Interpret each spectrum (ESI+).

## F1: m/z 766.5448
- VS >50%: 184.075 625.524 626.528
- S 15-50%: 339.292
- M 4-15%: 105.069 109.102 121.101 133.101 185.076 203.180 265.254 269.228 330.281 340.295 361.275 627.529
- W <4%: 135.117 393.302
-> Best ion formula, uncertain: C43H77NO8P+. A better scan would help confirm this. RT = 12.1 min.
Annotated peaks: m/z 269.228 C20H29+ | m/z 203.180 C15H23+ | m/z 184.075 C12H10NO+ | m/z 133.101 C10H13+ | m/z 121.101 C9H13+ | m/z 109.102 C8H13+ | m/z 105.069 C8H9+

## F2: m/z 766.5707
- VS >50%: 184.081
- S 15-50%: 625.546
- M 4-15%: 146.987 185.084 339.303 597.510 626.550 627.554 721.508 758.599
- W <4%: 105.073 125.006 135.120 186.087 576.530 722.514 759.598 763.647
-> Best ion formula, uncertain: C44H81NO7P+. RT = 12.3 min

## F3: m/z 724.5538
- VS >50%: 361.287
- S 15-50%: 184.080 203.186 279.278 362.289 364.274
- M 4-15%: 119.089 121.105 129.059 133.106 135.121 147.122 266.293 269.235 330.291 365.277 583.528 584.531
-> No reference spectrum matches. Formula: undetermined. Precursor loses C2H8NO4P to 583.528. Small ions: 147.122 C5H15N4O+. RT = 12.3 min

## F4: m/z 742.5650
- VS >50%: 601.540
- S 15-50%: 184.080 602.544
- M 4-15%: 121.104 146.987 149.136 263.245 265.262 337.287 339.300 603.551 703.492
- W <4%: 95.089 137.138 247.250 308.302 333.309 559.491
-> Best ion formula, uncertain: C40H82NNaO7P+. Another ion of the same compound would help confirm this. RT = 12.3 min

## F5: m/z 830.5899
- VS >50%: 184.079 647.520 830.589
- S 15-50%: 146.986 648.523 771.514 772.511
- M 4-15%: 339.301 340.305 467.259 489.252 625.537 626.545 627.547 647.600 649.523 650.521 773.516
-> Best ion formula, uncertain: C43H86NNaO10P+. Another ion of the same compound would help confirm this. RT = 12.3 min.
Annotated peaks: m/z 830.589 C43H86NNaO10P+ precursor | m/z 772.511 C39H76NNaO10P+ loss of C4H10 | m/z 771.514 C40H77NaO10P+ loss of C3H9N | m/z 650.521 C37H74NNaO4P+ loss of C6H12O6 | m/z 647.600 C42H79O4+ loss of CH7NNaO6P

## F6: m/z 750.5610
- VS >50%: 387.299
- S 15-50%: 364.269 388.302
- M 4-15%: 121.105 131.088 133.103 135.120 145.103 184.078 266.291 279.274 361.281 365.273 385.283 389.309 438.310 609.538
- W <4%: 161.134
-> Best ion formula, uncertain: C40H81NO9P+. A better scan would help confirm this. RT = 12.4 min.
Annotated peaks: m/z 387.299 C22H44O3P+ | m/z 385.283 C22H42O3P+ | m/z 364.269 C18H38NO6+

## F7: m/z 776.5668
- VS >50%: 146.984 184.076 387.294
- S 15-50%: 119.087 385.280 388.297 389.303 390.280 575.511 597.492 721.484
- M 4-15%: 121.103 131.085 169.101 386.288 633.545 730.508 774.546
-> Best ion formula, uncertain: C45H79NO7P+. A better scan would help confirm this. RT = 12.5 min.
Annotated peaks: m/z 730.508 C43H73NO6P+ loss of C2H6O | m/z 389.303 C25H41O3+ | m/z 184.076 C12H10NO+ | m/z 169.101 C13H13+ | m/z 146.984 C4H4O4P+ | m/z 131.085 C10H11+ | m/z 119.087 C9H11+

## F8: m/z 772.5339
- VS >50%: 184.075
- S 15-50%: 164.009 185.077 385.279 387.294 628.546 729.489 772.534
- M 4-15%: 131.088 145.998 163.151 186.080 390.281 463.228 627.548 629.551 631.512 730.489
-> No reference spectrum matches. Formula: undetermined. Precursor loses C3H6 to 730.489, C2H8NO4P to 631.512. RT = 12.5 min

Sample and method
Sample origin: Homo sapiens
MS platform: maXis
Study design: Human gastrointestinal mucosal biopsies and stool were profiled by untargeted LC-MS metabolomics. Aqueous and organic extraction fractions were measured separately.
Sample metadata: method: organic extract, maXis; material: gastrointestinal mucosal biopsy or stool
Data set: Human dataset
